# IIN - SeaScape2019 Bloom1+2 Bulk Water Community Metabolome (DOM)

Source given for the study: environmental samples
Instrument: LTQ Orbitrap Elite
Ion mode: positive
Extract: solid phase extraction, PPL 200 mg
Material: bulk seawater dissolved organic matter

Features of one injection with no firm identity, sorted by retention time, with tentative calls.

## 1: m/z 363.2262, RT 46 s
[363.2278,999] precursor
[319.2010,133] C18H27N2O3+ (loss of C2H4O)
[345.2166,40] C20H29N2O3+ (loss of H2O)
[105.0695,40] C8H9+
[246.1846,36] C16H24NO+
[305.1566,35]
[229.1580,31] C16H21O+
[245.1534,23] C16H21O2+
[118.0499,21] C4H8NO3+
[119.0854,17] C9H11+
[109.1008,13] C8H13+
[331.1296,13]
[211.1487,11]
[345.1451,11]
[345.1053,9]
[201.1631,9] C15H21+
[217.1588,9] C15H21O+
[164.9204,9]
[169.1013,8] C13H13+
[145.1012,7] C11H13+
[95.0853,7] C7H11+
[187.1484,6] C14H19+
Annotation: Best ion formula, uncertain: C20H31N2O4+. (p = 0.79)

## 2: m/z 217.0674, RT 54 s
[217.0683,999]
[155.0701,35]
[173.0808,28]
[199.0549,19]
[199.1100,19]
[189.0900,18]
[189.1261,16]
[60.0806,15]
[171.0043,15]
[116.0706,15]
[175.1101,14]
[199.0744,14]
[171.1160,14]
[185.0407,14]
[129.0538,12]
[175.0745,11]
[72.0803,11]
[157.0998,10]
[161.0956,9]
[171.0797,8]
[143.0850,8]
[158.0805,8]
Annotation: Best ion formula, uncertain: C7H14NaO6+. The call may need more than this one scan.

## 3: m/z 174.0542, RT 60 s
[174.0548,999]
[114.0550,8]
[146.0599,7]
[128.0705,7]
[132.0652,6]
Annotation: Ion C10H8NO2+, likely [M+H]+ of C10H7NO2; structure open.

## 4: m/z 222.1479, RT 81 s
[222.1480,999] precursor
[204.1008,82]
[91.0538,79] C7H7+
[130.0859,40] C6H12NO2+ (loss of C7H8)
[176.1065,27] C11H14NO+ (loss of C2H6O)
[204.1361,24]
[204.0638,18]
[150.0911,12] C9H12NO+ (loss of C4H8O)
[176.0900,12]
[136.1124,10] C9H14N+ (loss of C4H6O2)
[194.0801,9]
[105.0698,9] C8H9+
[176.0696,9]
[178.1223,7] C11H16NO+ (loss of C2H4O)
[87.0437,6] C4H7O2+
[194.1171,6] C11H16NO2+ (loss of C2H4)
[162.0905,5] C10H12NO+ (loss of C3H8O)
Annotation: Ion formula C13H20NO2+; adduct and structure open. (p = 0.99)

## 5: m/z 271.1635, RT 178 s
[208.0960,999] C11H14NO3+ (loss of C2H9NO)
[226.1066,498] C11H16NO4+ (loss of C2H7N)
[142.0859,219] C7H12NO2+
[130.0859,201] C6H12NO2+
[253.1546,197] C13H21N2O3+ (loss of H2O)
[181.0487,150]
[182.1173,149] C10H16NO2+ (loss of C3H7NO2)
[225.0915,110]
[229.1174,108] C10H17N2O4+ (loss of C3H6)
[184.0966,103] C9H14NO3+ (loss of C4H9NO)
[211.1098,99]
[156.1131,92]
[243.1037,87]
[225.1239,83]
[253.0881,60]
[203.1107,60]
[243.1122,59]
[197.1329,55]
[229.0878,52]
[243.1384,51]
[156.0658,48] C7H10NO3+
[211.0744,48]
Annotation: Ion C13H23N2O4+, likely [M+H]+ of C13H22N2O4; structure open. (p = 0.70)

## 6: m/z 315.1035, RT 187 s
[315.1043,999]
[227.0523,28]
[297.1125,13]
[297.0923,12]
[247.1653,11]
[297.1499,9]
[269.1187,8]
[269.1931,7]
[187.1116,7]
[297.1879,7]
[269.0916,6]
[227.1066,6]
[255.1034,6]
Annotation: Best ion formula, uncertain: C12H20NaO8+.

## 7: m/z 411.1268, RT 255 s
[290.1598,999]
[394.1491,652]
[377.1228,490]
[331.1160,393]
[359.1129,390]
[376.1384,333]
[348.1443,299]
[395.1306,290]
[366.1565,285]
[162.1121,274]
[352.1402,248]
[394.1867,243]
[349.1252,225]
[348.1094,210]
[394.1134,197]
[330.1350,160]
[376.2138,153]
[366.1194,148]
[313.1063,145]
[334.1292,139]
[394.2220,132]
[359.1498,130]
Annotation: Small ions: 162.1121 C7H16NO3+. No confident formula. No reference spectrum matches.

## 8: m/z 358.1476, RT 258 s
[148.1116,999]
[323.1103,823] C16H19O7+ (loss of H2O + NH3)
[341.1191,638]
[295.1162,603] C15H19O6+ (loss of CH5NO2)
[277.1056,570] C15H17O5+ (loss of CH7NO3)
[340.1344,558]
[340.1640,459]
[305.0988,426]
[276.1239,233]
[312.1288,232]
[114.0908,217]
[259.0951,215] C15H15O4+ (loss of CH9NO4)
[340.2118,206]
[322.0916,198]
[295.0799,192] C14H15O7+ (loss of C2H9NO)
[249.1111,178] C14H17O4+
[179.1062,173] C11H15O2+
[322.1274,171] C16H20NO6+ (loss of 2 H2O)
[294.0965,166] C14H16NO6+ (loss of C2H8O2)
[277.1401,154]
[234.1115,146] C13H16NO3+
[135.0794,141] C9H11O+
Annotation: Best ion formula, uncertain: C16H24NO8+. (p = 0.84)

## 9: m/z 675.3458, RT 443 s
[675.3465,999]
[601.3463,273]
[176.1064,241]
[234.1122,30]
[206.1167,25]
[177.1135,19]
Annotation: Mass differences fit C2H2O3 to 601.3463. Ranked ion formulas (unconfirmed): C35H51N2O11+, score 0.17. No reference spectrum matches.

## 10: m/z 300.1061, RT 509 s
[196.1328,999]
[193.0491,275] C10H9O4+
[282.2042,210]
[282.1140,149]
[117.0542,146] C5H9O3+
[282.1554,130]
[283.0814,121] C13H15O7+ (loss of NH3)
[240.1961,116]
[272.1312,82]
[282.0723,66]
[254.0899,63]
[254.1209,62]
[149.0235,60] C8H5O3+
[162.0894,59]
[131.1721,58]
[219.0872,58]
[92.9585,57]
[274.1691,54]
[130.9981,53]
[192.1363,53]
[268.0612,53]
[50.0681,53]
Annotation: Best ion formula, uncertain: C13H18NO7+. (p = 0.62)

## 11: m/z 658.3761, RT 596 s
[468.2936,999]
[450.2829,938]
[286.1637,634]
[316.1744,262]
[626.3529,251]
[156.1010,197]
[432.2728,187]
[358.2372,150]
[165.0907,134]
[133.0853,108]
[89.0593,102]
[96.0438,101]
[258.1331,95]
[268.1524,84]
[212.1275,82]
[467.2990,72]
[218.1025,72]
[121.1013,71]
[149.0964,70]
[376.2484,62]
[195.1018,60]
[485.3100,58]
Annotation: Mass differences fit CH4O to 626.3529. Ranked ion formulas (unconfirmed): C33H56NO12+, score 0.65. Under C33H56NO12+: fragments: 626.3529 C32H52NO11+, 485.3100 C26H45O8+, 468.2936 C25H42NO7+, 467.2990 C26H43O7+, 450.2829 C25H40NO6+, 432.2728 C25H38NO5+, 376.2484 C22H34NO4+, 358.2372 C22H32NO3+, 316.1744 C15H26NO6+, 286.1637 C14H24NO5+, 268.1524 C14H22NO4+, 258.1331 C12H20NO5+, 218.1025 C9H16NO5+, 212.1275 C11H18NO3+, 195.1018 C11H15O3+, 165.0907 C10H13O2+, 156.1010 C8H14NO2+, 149.0964 C10H13O+, 133.0853 C6H13O3+, 121.1013 C9H13+, 89.0593 C4H9O2+. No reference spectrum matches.

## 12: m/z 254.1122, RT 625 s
[208.0710,999] C9H10N3O3+ (loss of C2H6O)
[254.1133,193] precursor
[180.0397,52] C7H6N3O3+ (loss of C4H10O)
[226.0819,45] C9H12N3O4+ (loss of C2H4)
Annotation: Ion C11H16N3O4+, likely [M+H]+ of C11H15N3O4; structure open. (p = 0.75).
Possible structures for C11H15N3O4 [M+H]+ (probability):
  diethyl 2-[(1H-pyrazol-5-ylamino)methylidene]propanedioate, CCOC(=O)C(=CNc1ccn[nH]1)C(=O)OCC (0.06)
  diethyl 2,6-diaminopyridine-3,5-dicarboxylate, CCOC(=O)c1cc(C(=O)OCC)c(N)nc1N (0.05)
  other (0.89)

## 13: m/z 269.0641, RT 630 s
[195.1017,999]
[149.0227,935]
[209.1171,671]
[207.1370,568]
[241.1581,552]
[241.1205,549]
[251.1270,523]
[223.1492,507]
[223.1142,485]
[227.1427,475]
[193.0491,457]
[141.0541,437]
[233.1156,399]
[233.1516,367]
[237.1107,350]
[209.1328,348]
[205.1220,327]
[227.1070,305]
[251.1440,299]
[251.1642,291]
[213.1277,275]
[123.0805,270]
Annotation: Ion C12H13O7+, likely [M+H]+ of C12H12O7; structure open.

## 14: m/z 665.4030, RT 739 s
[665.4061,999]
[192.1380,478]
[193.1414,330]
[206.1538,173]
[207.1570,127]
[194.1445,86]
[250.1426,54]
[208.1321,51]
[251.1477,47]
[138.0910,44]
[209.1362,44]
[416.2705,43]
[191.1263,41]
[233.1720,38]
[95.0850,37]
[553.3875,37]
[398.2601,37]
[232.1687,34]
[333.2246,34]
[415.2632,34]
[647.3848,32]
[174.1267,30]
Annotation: Small ions: 174.1267 C12H16N+, 138.0910 C8H12NO+, 95.0850 C7H11+. No confident formula. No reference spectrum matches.

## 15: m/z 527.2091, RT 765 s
[193.0492,999] C10H9O4+
[527.2044,333] precursor
[273.1327,251] C13H21O6+
[149.0231,225] C8H5O3+
[323.1482,218] C17H23O6+
[465.1742,186] C23H29O10+ (loss of C2H6O2)
[421.1486,183] C21H25O9+
[143.0336,140] C6H7O4+
[255.0855,119] C12H15O6+
[217.0853,115] C13H13O3+
[377.1224,106] C19H21O8+
[379.1020,61] C18H19O9+
[261.1115,58] C15H17O4+
[69.0696,54] C5H9+
[281.1016,47] C14H17O6+
[199.0746,45] C13H11O2+
[183.1013,44] C10H15O3+
[411.1258,41] C19H23O10+
Annotation: Best ion formula, uncertain: C25H35O12+. (p = 0.69)

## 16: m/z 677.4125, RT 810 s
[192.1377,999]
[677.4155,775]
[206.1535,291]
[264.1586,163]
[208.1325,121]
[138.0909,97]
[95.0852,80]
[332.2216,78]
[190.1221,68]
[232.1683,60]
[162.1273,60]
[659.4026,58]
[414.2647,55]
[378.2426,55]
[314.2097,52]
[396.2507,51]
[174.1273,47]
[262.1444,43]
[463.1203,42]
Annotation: Small ions: 162.1273 C11H16N+, 138.0909 C8H12NO+, 95.0852 C7H11+. Ranked ion formulas (unconfirmed): C40H57N2O7+, score 0.33. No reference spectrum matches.

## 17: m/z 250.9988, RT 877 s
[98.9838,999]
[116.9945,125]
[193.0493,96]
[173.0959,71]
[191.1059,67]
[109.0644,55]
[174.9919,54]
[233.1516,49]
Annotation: Ion C6H14Cl2O4P+, likely [M+H]+ of C6H13Cl2O4P; structure open. (p = 0.79).
Possible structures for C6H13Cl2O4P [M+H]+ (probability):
  Bis-(1-chloro-2-propyl) phosphate, CC(CCl)OP(=O)(O)OC(C)CCl (0.46)
  other (0.54)

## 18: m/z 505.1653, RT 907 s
[505.1665,999] precursor
[473.1403,172] C22H26NaO10+ (loss of CH4O)
[207.0625,20] C9H12NaO4+
[389.1551,19] C19H26NaO7+
[473.2851,13]
[321.0953,9] C16H17O7+
[391.1702,9] C19H28NaO7+
[331.2232,9]
[461.2115,9]
[367.1753,7] C19H27O7+
[407.1669,7]
Annotation: Ion C23H30NaO11+, likely [M+Na]+ of C23H30O11; structure open. (p = 0.82)

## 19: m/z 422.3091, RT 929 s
[157.1220,999] C9H17O2+
[115.0750,595] C6H11O2+
[57.0338,396] C3H5O+
[99.0801,337] C6H11O+
[97.0643,86] C6H9O+
[81.0695,73] C6H9+
[194.0527,60]
[101.0955,58] C6H13O+
[193.0483,55]
[59.0495,54] C3H7O+
[149.0234,51] C8H5O3+
[150.0264,50]
[215.1654,42]
Annotation: Ion C21H44NO7+, likely [M+NH4]+ of C21H40O7; structure open. (p = 0.90)

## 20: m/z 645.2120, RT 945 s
[645.2138,999] precursor
[207.0623,348] C9H12NaO4+
[323.1479,281] C17H23O6+
[193.0494,85] C10H9O4+
[461.1425,70] C23H25O10+
[255.0856,67] C12H15O6+
[345.1315,56] C19H21O6+
[323.0739,54]
[217.0859,47] C13H13O3+
[547.2155,44]
[363.1395,39] C17H24NaO7+
[149.0221,24] C8H5O3+
[529.2021,24] C26H34NaO10+
[557.1619,18]
[261.1105,17] C15H17O4+
[185.0802,15] C9H13O4+
[321.1668,15] C16H26NaO5+
[358.4438,14]
Annotation: Best ion formula, uncertain: C30H38NaO14+. (p = 0.83)

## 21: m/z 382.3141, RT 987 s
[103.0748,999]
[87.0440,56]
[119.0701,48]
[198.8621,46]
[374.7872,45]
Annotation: Small ions: 103.0748 C5H11O2+, 87.0440 C4H7O2+. No confident formula. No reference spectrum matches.

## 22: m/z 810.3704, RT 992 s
[155.0698,999] C8H11O3+
[69.0331,237] C4H5O+
[173.0799,132] C8H13O4+
[87.0435,107] C4H7O2+
[259.1167,88] C12H19O6+
[241.1063,86] C12H17O5+
[191.0912,61] C8H15O5+
Annotation: [M+NH4]+ of C36H56O19, probably CC(O)CC(=O)OC(C)CC(=O)OC(C)CC(=O)OC(C)CC(=O)OC(C)CC(=O)OC(C)CC(=O)OC(C)CC(=O)OC(C)CC(=O)OC(C)CC(=O)O. Likely class: Carboxylic acids and derivatives. (p = 0.73).
Possible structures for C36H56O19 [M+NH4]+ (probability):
  CC(O)CC(=O)OC(C)CC(=O)OC(C)CC(=O)OC(C)CC(=O)OC(C)CC(=O)OC(C)CC(=O)OC(C)CC(=O)OC(C)CC(=O)OC(C)CC(=O)O (0.73)
  other (0.27)
